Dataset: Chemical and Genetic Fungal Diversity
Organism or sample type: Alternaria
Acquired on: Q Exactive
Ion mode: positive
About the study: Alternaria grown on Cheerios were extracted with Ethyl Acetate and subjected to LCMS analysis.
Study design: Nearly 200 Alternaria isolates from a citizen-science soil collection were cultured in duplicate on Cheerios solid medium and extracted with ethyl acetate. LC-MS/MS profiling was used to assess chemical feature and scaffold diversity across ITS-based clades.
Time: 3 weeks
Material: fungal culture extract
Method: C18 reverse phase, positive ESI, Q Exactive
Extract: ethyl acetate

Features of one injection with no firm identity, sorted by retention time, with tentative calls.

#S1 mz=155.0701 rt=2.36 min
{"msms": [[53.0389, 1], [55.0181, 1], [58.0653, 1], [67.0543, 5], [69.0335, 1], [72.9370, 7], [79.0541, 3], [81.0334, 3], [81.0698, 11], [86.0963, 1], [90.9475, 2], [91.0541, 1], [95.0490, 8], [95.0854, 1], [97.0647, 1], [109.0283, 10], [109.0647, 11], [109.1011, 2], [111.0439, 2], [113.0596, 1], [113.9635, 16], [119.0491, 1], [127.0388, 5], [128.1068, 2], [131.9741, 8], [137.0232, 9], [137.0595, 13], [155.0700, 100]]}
C8H11O3+; most likely C8H10O3 as [M+H]+. No structure assigned. Confidence 0.76.
Peaks: 53.0389: C4H5+ | 55.0181: C3H3O+ | 67.0543: C5H7+ | 69.0335: C4H5O+ | 79.0541: C6H7+ | 81.0334: C5H5O+ | 81.0698: C6H9+ | 91.0541: C7H7+ | 95.0490: C6H7O+ | 97.0647: C6H9O+ | 109.0283: C6H5O2+ | 109.0647: C7H9O+ | 111.0439: C6H7O2+ | 113.0596: C6H9O2+ | 119.0491: C8H7O+ | 127.0388: C6H7O3+ | 137.0595: C8H9O2+ | 155.0700: C8H11O3+ (precursor)

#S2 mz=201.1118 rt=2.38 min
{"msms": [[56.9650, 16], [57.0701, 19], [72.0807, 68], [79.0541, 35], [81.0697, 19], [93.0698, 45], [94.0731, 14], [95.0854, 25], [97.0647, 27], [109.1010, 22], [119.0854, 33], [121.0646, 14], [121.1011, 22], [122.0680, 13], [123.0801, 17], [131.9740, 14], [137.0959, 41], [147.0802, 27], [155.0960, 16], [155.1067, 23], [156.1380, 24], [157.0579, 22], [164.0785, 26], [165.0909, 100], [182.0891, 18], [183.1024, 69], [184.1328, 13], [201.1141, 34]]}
Tentative composition C10H17O4+. Confidence 0.77.
Peaks: 57.0701: C4H9+ | 79.0541: C6H7+ | 81.0697: C6H9+ | 93.0698: C7H9+ | 95.0854: C7H11+ | 97.0647: C6H9O+ | 109.1010: C8H13+ | 119.0854: C9H11+ | 121.0646: C8H9O+ | 121.1011: C9H13+ | 123.0801: C8H11O+ | 137.0959: C9H13O+ | 147.0802: C10H11O+ | 155.1067: C9H15O2+ | 165.0909: C10H13O2+ | 201.1141: C10H17O4+ (precursor)

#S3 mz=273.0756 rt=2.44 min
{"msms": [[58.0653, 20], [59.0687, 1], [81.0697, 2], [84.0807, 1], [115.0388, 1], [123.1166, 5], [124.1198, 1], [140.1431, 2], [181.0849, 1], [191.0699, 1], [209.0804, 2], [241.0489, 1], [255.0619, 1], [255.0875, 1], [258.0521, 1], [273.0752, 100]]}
Tentative composition C15H13O5+.

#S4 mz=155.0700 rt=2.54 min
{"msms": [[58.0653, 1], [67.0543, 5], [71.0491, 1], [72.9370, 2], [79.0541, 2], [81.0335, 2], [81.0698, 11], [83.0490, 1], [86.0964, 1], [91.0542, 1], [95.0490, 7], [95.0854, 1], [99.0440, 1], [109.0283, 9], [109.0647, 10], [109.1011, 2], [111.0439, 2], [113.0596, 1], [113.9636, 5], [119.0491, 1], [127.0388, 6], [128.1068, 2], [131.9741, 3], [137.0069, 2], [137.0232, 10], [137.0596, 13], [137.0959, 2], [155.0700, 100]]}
C8H11O3+; most likely C8H10O3 as [M+H]+. No structure assigned. Confidence 0.79.
Peaks: 67.0543: C5H7+ | 71.0491: C4H7O+ | 79.0541: C6H7+ | 81.0335: C5H5O+ | 81.0698: C6H9+ | 83.0490: C5H7O+ | 91.0542: C7H7+ | 95.0490: C6H7O+ | 99.0440: C5H7O2+ | 109.0283: C6H5O2+ | 109.0647: C7H9O+ | 111.0439: C6H7O2+ | 113.0596: C6H9O2+ | 119.0491: C8H7O+ | 127.0388: C6H7O3+ | 137.0596: C8H9O2+ | 155.0700: C8H11O3+ (precursor)

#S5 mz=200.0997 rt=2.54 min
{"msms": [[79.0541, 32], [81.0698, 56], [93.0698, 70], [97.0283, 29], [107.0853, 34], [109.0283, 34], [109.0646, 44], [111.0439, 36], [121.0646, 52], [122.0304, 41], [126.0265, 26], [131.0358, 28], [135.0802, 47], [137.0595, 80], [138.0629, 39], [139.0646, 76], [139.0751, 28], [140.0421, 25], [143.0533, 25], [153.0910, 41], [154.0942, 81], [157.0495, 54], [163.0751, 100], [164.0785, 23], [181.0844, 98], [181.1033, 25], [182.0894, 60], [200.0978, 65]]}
C10H15O4+; most likely C10H14O4 as [M+H]+. No structure assigned. What was isolated is the M+1 isotope of that ion. Confidence 0.85.

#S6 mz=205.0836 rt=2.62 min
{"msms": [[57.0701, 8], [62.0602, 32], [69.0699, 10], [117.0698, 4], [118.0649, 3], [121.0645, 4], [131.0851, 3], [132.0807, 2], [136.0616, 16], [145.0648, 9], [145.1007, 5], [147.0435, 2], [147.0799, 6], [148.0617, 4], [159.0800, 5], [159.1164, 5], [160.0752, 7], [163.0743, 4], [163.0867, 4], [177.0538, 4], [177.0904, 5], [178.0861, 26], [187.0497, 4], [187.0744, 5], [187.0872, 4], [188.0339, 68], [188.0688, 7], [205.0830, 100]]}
Tentative composition C10H14NaO3+. A better scan would help confirm this. Much of the strong signal is not assigned to this ion.

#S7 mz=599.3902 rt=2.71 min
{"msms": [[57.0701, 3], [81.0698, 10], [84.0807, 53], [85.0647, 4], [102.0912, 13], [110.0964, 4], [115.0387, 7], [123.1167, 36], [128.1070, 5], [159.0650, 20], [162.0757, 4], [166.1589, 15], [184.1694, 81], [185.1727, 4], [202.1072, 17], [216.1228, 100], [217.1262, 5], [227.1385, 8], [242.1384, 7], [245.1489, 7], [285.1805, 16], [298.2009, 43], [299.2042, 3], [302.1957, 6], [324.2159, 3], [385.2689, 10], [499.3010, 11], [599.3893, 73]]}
Tentative composition C31H55N2O9+. Confidence 0.67.
Peaks: 81.0698: C6H9+ | 84.0807: C5H10N+ | 85.0647: C5H9O+ | 102.0912: C5H12NO+ | 115.0387: C5H7O3+ | 123.1167: C9H15+ | 128.1070: C7H14NO+ | 159.0650: C7H11O4+ | 166.1589: C11H20N+ | 184.1694: C11H22NO+ | 202.1072: C9H16NO4+ | 216.1228: C10H18NO4+ | 227.1385: C11H19N2O3+ | 242.1384: C12H20NO4+ | 245.1489: C11H21N2O4+ | 285.1805: C14H25N2O4+ | 298.2009: C16H28NO4+ | 302.1957: C15H28NO5+ | 385.2689: C20H37N2O5+ | 499.3010: C25H43N2O8+ | 599.3893: C31H55N2O9+ (precursor)

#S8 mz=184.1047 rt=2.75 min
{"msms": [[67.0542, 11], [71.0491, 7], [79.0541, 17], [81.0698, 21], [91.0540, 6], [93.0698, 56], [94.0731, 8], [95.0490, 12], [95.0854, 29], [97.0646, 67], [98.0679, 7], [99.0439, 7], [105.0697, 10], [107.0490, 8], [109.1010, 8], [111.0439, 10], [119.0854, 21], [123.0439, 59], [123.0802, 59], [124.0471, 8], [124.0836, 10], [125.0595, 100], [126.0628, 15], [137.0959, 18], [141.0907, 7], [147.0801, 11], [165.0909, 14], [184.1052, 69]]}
C10H15O3+; most likely C10H14O3 as [M+H]+. No structure assigned. What was isolated is the M+1 isotope of that ion. Confidence 0.92.

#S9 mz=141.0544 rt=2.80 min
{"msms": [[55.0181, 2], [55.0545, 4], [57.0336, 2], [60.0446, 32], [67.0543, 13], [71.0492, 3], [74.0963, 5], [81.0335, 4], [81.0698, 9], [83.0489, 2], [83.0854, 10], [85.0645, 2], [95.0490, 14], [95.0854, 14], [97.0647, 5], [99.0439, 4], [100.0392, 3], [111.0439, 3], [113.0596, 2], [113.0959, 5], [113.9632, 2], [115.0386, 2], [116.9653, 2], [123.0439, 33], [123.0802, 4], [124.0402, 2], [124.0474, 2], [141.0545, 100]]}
C7H9O3+; most likely C7H8O3 as [M+H]+. No structure assigned. Confidence 0.80.
Peaks: 55.0181: C3H3O+ | 55.0545: C4H7+ | 57.0336: C3H5O+ | 67.0543: C5H7+ | 71.0492: C4H7O+ | 81.0335: C5H5O+ | 83.0489: C5H7O+ | 85.0645: C5H9O+ | 95.0490: C6H7O+ | 97.0647: C6H9O+ | 99.0439: C5H7O2+ | 111.0439: C6H7O2+ | 113.0596: C6H9O2+ | 115.0386: C5H7O3+ | 123.0439: C7H7O2+ | 141.0545: C7H9O3+ (precursor)

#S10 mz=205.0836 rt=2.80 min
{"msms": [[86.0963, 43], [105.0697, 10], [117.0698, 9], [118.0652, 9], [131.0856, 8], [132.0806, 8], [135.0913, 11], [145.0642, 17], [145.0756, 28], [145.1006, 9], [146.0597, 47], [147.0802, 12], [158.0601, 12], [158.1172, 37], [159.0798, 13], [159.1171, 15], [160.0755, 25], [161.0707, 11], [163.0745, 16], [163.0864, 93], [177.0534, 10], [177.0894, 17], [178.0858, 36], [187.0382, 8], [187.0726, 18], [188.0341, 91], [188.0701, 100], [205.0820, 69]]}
Losses from the precursor: H2O to 187.0726, CO to 177.0894, C2H4 to 177.0534. Low-mass fragments fit 159.0798 C11H11O+, 145.1006 C11H13+, 145.0756 C9H9N2+, 135.0913 C8H11N2+, 132.0806 C9H10N+, 105.0697 C8H9+, 86.0963 C5H12N+. No confident formula. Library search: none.

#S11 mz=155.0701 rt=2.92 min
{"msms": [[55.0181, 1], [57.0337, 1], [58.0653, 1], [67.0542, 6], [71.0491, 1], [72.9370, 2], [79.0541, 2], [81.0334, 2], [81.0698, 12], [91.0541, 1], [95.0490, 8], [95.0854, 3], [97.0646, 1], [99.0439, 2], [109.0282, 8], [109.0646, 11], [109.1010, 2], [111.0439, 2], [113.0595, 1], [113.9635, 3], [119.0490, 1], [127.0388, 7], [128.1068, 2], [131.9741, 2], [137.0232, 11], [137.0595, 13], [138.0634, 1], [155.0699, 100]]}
C8H11O3+; most likely C8H10O3 as [M+H]+. No structure assigned. Confidence 0.79.
Peaks: 55.0181: C3H3O+ | 57.0337: C3H5O+ | 67.0542: C5H7+ | 71.0491: C4H7O+ | 79.0541: C6H7+ | 81.0334: C5H5O+ | 81.0698: C6H9+ | 91.0541: C7H7+ | 95.0490: C6H7O+ | 97.0646: C6H9O+ | 99.0439: C5H7O2+ | 109.0282: C6H5O2+ | 109.0646: C7H9O+ | 111.0439: C6H7O2+ | 113.0595: C6H9O2+ | 119.0490: C8H7O+ | 127.0388: C6H7O3+ | 137.0595: C8H9O2+ | 155.0699: C8H11O3+ (precursor)

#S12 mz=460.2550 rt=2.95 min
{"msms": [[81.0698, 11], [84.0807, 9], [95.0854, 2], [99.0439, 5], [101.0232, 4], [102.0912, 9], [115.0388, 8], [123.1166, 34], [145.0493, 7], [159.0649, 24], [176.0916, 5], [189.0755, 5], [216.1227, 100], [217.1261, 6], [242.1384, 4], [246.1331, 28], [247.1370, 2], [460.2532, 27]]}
Tentative composition C22H38NO9+. Confidence 0.87.
Peaks: 81.0698: C6H9+ | 84.0807: C5H10N+ | 99.0439: C5H7O2+ | 101.0232: C4H5O3+ | 102.0912: C5H12NO+ | 115.0388: C5H7O3+ | 123.1166: C9H15+ | 145.0493: C6H9O4+ | 159.0649: C7H11O4+ | 176.0916: C7H14NO4+ | 189.0755: C8H13O5+ | 216.1227: C10H18NO4+ | 242.1384: C12H20NO4+ | 246.1331: C11H20NO5+ | 460.2532: C22H38NO9+ (precursor)

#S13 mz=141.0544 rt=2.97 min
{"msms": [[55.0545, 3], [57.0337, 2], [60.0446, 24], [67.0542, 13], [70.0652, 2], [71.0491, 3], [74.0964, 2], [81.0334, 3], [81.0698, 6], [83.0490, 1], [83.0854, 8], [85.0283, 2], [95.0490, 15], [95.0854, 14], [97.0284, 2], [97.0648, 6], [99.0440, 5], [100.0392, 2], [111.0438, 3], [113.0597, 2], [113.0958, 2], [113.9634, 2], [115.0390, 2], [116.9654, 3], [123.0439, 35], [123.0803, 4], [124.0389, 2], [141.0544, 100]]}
C7H9O3+; most likely C7H8O3 as [M+H]+. No structure assigned. Confidence 0.80.
Peaks: 55.0545: C4H7+ | 57.0337: C3H5O+ | 67.0542: C5H7+ | 71.0491: C4H7O+ | 81.0334: C5H5O+ | 83.0490: C5H7O+ | 85.0283: C4H5O2+ | 95.0490: C6H7O+ | 97.0284: C5H5O2+ | 97.0648: C6H9O+ | 99.0440: C5H7O2+ | 111.0438: C6H7O2+ | 113.0597: C6H9O2+ | 115.0390: C5H7O3+ | 123.0439: C7H7O2+ | 141.0544: C7H9O3+ (precursor)

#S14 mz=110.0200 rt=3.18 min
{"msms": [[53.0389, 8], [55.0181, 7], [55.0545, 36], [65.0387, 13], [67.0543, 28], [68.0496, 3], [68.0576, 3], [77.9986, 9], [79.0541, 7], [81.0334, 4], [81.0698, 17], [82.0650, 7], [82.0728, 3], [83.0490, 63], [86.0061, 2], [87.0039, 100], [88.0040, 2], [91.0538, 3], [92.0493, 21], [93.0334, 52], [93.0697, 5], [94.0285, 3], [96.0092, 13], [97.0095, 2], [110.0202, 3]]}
Low-mass fragments fit 65.0387 C5H5+, 55.0181 C3H3O+. No confident formula. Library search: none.

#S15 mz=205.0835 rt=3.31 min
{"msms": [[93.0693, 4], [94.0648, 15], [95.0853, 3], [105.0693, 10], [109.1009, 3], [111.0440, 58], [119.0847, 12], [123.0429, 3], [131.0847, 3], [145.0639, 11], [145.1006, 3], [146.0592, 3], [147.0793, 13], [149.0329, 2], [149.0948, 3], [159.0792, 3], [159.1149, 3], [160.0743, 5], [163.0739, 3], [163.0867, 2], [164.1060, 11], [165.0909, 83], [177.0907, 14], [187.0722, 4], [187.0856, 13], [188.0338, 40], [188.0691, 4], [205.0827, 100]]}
C10H14NaO3+; most likely C10H14O3 as [M+Na]+. No structure assigned. Another ion of the same compound would help confirm this. Confidence 0.88.
Peaks: 93.0693: C7H9+ | 105.0693: C8H9+ | 111.0440: C6H7O2+ | 119.0847: C9H11+ | 145.0639: C10H9O+ | 147.0793: C10H11O+ | 165.0909: C10H13O2+ | 187.0722: C10H12NaO2+ | 205.0827: C10H14NaO3+ (precursor)

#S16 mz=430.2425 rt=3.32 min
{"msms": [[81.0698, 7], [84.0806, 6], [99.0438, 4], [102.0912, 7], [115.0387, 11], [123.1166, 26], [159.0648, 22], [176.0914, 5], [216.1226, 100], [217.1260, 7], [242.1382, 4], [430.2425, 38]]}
Likely COC(=O)CCC(=O)OCCN1C(C)(C)CC(OC(=O)CCC(=O)OC)CC1(C)C (C21H35NO8, [M+H]+). Class: Carboxylic acids and derivatives. Confidence 0.78.
Chance of each structure for C21H35NO8 [M+H]+: COC(=O)CCC(=O)OCCN1C(C)(C)CC(OC(=O)CCC(=O)OC)CC1(C)C: 0.78 | other: 0.22
Peaks: 81.0698: C6H9+ | 84.0806: C5H10N+ tetrahydropyridinium (piperidine type) | 102.0912: C5H12NO+ | 115.0387: C5H7O3+ (*C(=O)CCC(=O)OC) | 123.1166: C9H15+ | 159.0648: C7H11O4+ (*CCOC(=O)CCC(=O)OC) | 176.0914: C7H14NO4+ | 216.1226: C10H18NO4+ | 242.1382: C12H20NO4+ | 430.2425: C21H36NO8+ (precursor)

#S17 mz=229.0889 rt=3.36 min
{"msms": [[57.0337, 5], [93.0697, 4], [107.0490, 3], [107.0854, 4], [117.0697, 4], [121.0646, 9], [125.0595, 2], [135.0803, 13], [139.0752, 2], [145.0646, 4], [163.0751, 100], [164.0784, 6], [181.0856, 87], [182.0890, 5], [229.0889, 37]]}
C11H17O3S+; most likely C11H16O3S as [M+H]+. No structure assigned. Confidence 0.86.
Peaks: 57.0337: C3H5O+ | 93.0697: C7H9+ | 117.0697: C9H9+ | 121.0646: C8H9O+ | 135.0803: C9H11O+ | 163.0751: C10H11O2+ | 181.0856: C10H13O3+ | 229.0889: C11H17O3S+ (precursor)

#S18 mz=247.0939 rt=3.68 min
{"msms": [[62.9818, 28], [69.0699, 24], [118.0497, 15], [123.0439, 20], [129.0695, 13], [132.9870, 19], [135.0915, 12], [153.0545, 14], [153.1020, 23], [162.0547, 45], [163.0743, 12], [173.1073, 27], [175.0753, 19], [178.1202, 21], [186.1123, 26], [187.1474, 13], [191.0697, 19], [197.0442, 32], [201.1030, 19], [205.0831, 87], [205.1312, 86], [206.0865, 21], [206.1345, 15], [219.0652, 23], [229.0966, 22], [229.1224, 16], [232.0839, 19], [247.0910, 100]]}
C12H16NaO4+; most likely C12H16O4 as [M+Na]+. No structure assigned.

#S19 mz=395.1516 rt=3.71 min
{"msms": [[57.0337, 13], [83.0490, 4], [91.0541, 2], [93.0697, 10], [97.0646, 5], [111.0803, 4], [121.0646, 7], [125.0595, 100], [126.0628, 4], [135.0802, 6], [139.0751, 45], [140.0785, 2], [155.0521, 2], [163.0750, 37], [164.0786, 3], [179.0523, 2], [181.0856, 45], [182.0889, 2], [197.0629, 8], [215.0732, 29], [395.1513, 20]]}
Tentative composition C20H27O6S+. Another ion of the same compound would help confirm this. Confidence 0.84.
Peaks: 57.0337: C3H5O+ | 83.0490: C5H7O+ | 93.0697: C7H9+ | 97.0646: C6H9O+ | 121.0646: C8H9O+ | 125.0595: C7H9O2+ | 135.0802: C9H11O+ | 139.0751: C8H11O2+ | 163.0750: C10H11O2+ | 181.0856: C10H13O3+ | 197.0629: C10H13O2S+ | 215.0732: C10H15O3S+ | 395.1513: C20H27O6S+ (precursor)
